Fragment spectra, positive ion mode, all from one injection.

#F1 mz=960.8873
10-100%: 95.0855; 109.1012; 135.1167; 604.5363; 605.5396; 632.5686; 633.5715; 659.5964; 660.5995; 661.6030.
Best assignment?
Tentative composition C61H116NO6+. What was isolated is the M+2 isotope of that ion. (p = 0.69). Retention 72.0 min.

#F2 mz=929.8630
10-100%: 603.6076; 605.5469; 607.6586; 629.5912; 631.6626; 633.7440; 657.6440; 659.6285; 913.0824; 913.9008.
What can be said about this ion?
Tentative composition C59H113N2O5+. Another ion of the same compound would help confirm this. Retention 72.0 min.

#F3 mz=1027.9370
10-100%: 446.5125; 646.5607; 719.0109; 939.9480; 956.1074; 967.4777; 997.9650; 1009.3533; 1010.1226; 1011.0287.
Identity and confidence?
Tentative composition C65H123N2O6+. Another ion of the same compound would help confirm this. Retention 72.7 min.

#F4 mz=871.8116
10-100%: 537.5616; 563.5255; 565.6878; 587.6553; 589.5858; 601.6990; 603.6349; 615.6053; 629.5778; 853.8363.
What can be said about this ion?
Tentative composition C57H107O5+. Much of the strong signal is not assigned to this ion. Retention 72.2 min.

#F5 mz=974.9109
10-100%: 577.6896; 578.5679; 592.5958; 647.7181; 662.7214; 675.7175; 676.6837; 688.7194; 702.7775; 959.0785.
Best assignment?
Tentative composition C62H120NO6+. Retention 72.9 min.

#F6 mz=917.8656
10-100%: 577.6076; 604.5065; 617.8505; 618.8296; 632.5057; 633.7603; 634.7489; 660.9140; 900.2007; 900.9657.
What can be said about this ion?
Tentative composition C58H113N2O5+. Another ion of the same compound would help confirm this. Retention 72.3 min.

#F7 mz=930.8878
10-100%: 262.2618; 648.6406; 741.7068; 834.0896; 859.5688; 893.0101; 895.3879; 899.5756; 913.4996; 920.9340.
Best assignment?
Tentative composition C60H116NO5+. A better scan would help confirm this. Retention 73.0 min.

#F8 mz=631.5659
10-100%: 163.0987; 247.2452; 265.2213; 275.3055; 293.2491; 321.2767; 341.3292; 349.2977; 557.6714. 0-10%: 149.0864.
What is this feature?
Ion formula C41H75O4+; adduct and structure open. A better scan would help confirm this. Retention 72.3 min.

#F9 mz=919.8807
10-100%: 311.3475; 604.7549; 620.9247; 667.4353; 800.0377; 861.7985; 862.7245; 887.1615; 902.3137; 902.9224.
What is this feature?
Tentative composition C58H115N2O5+. Another ion of the same compound would help confirm this. Retention 72.9 min.

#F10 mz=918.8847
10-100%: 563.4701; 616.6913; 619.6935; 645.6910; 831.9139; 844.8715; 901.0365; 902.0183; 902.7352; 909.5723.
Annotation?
Tentative composition C59H116NO5+. A better scan would help confirm this. Much of the strong signal is not assigned to this ion. Retention 73.3 min.

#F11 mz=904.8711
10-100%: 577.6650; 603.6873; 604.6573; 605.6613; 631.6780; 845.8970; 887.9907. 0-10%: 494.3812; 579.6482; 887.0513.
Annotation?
Tentative composition C58H114NO5+. (p = 0.55). Retention 72.8 min.
Fragment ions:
- 605.6613 C42H85O+
- 577.6650 C41H85+

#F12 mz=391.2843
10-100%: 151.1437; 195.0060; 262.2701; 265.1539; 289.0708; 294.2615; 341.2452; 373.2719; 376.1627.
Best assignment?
Tentative composition C24H39O4+. Retention 72.1 min.

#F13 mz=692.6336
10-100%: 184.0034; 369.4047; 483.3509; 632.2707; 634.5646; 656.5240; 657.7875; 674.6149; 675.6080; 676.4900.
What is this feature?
Tentatively the lipid CE 20:3 (C47H78O2, [M+NH4]+). Retention 72.4 min.

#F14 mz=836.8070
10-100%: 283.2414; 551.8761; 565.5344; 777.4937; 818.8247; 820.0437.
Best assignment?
Tentative composition C53H106NO5+. Retention 72.2 min.

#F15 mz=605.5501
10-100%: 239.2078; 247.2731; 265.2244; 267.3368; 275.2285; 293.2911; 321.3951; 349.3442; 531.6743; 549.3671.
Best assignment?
Ion formula C39H73O4+; adduct and structure open. A better scan would help confirm this. Retention 72.4 min.

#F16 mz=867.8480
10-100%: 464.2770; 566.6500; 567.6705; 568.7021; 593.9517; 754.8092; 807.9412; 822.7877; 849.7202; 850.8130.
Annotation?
Tentative composition C54H111N2O5+. Another ion of the same compound would help confirm this. Retention 72.5 min.

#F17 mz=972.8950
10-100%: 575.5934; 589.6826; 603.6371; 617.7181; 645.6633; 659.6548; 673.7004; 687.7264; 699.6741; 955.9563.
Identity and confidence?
Tentative composition C62H118NO6+. Retention 72.4 min.

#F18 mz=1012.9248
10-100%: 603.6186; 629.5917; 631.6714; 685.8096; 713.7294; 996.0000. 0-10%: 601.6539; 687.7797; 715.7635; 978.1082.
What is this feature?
Tentative composition C65H122NO6+. Retention 72.7 min.

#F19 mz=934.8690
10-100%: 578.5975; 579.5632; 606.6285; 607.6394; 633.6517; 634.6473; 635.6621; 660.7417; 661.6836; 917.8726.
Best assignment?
Tentative composition C59H114NO6+. What was isolated is the M+2 isotope of that ion. (p = 0.74). Retention 72.0 min.

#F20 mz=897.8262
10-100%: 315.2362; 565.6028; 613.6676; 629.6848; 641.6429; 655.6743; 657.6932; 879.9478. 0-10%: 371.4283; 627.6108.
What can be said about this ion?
Ion formula C59H109O5+; adduct and structure open. A better scan would help confirm this. Retention 72.4 min.

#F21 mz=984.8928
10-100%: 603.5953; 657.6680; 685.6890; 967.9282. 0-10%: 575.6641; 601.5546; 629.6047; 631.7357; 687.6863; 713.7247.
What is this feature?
Tentative composition C63H118NO6+. A better scan would help confirm this. Retention 72.1 min.

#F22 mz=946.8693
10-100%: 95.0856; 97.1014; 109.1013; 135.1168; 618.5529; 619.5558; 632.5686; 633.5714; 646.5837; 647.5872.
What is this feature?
Tentative composition C60H114NO6+. What was isolated is the M+2 isotope of that ion. (p = 0.77). Retention 71.8 min.

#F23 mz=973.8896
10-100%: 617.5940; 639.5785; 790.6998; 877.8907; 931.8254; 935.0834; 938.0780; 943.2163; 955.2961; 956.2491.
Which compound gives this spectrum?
Tentative composition C61H117N2O6+. Another ion of the same compound would help confirm this. Retention 72.1 min.

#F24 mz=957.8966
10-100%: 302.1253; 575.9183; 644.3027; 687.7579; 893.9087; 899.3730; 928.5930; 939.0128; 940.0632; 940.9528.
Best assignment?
Tentative composition C61H117N2O5+. Another ion of the same compound would help confirm this. Retention 72.7 min.

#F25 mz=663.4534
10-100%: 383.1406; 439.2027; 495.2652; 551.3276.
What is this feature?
Likely Tris(2,4-di-tert-butylphenyl)phosphate, CC(C)(C)c1ccc(OP(=O)(Oc2ccc(C(C)(C)C)cc2C(C)(C)C)Oc2ccc(C(C)(C)C)cc2C(C)(C)C)c(C(C)(C)C)c1 or a close isomer (C42H63O4P, [M+H]+). Class: Organic phosphoric acids and derivatives. (p = 0.83). Retention 71.8 min.
Possible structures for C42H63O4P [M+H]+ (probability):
- 0.43 Tris(2,4-di-tert-butylphenyl)phosphate, CC(C)(C)c1ccc(OP(=O)(Oc2ccc(C(C)(C)C)cc2C(C)(C)C)Oc2ccc(C(C)(C)C)cc2C(C)(C)C)c(C(C)(C)C)c1
- 0.03 tris(3,5-ditert-butylphenyl) phosphate, CC(C)(C)c1cc(OP(=O)(Oc2cc(C(C)(C)C)cc(C(C)(C)C)c2)Oc2cc(C(C)(C)C)cc(C(C)(C)C)c2)cc(C(C)(C)C)c1
- 0.54 not listed
Fragment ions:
- 551.3276 C34H48O4P+
- 495.2652 C30H40O4P+
- 439.2027 C26H32O4P+
- 383.1406 C22H24O4P+

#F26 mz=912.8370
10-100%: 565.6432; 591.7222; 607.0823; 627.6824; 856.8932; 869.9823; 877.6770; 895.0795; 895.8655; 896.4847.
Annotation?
Tentative composition C59H110NO5+. A better scan would help confirm this. Much of the strong signal is not assigned to this ion. Retention 71.9 min.

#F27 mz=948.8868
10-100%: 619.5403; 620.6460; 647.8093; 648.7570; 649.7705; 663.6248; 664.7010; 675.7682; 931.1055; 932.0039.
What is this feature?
Tentative composition C60H116NO6+. What was isolated is the M+2 isotope of that ion. Retention 72.5 min.

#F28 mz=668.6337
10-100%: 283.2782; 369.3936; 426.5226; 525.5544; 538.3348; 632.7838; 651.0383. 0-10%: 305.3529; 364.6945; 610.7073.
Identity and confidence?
Tentative composition C45H82NO2+. A better scan would help confirm this. Retention 72.8 min.

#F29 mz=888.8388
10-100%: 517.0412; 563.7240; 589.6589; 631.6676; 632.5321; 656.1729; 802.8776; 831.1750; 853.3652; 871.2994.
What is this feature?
Ion formula C57H110NO5+; adduct and structure open. Another ion of the same compound would help confirm this. Retention 72.3 min.

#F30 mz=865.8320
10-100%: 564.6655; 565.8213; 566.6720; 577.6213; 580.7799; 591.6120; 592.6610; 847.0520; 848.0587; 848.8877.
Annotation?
Tentative composition C54H109N2O5+. Another ion of the same compound would help confirm this. Retention 72.0 min.

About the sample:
Source: Homo sapiens
Mass spectrometer: LTQ Orbitrap Velos
Study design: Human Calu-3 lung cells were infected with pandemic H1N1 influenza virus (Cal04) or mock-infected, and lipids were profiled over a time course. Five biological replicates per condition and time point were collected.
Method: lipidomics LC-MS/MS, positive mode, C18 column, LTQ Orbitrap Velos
Material: cultured lung cells, lipid extract
Strain: Calu-3
Treatment: mock infection
Extract: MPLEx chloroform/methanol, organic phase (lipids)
Time: 12 h
Project: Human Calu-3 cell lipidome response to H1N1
Tags: omics, lipidomics, H7N9
